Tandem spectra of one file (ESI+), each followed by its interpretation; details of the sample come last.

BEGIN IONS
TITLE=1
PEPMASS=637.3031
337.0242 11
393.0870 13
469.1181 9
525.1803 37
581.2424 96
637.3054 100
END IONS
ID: Neutral losses: C4H8 to 581.2424. Ion formula probably C33H51O8P2+. This ion alone may not settle the call. (p = 0.68). Observed at 159 s.

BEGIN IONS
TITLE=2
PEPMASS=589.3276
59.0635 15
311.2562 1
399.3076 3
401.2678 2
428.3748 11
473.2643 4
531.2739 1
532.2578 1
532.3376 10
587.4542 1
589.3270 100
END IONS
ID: Ion formula probably C35H45N2O6+. This ion alone may not settle the call. Observed at 135 s.

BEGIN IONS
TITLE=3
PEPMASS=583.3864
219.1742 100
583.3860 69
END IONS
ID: Ion formula probably C33H51N4O5+. (p = 0.57). Observed at 158 s.
Candidates for C33H47N3O5 [M+NH4]+, with the chance of each: CC(C)(C)c1cc(Cn2c(=O)[nH]c(=O)n(Cc3cc(C(C)(C)C)c(O)c(C(C)(C)C)c3)c2=O)cc(C(C)(C)C)c1O 0.46 | not listed 0.54

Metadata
Organism: Mus musculus
Time: 1 year old
Method: QTOF positive mode
Material: retinal tissue
Sex: male
Dataset: Metabolomics Workbench ST000681 - GNPS - Retinal tissue knockout to study efflux of cholesterol (AGCA1/G1 double KO - TY and LysM cre)
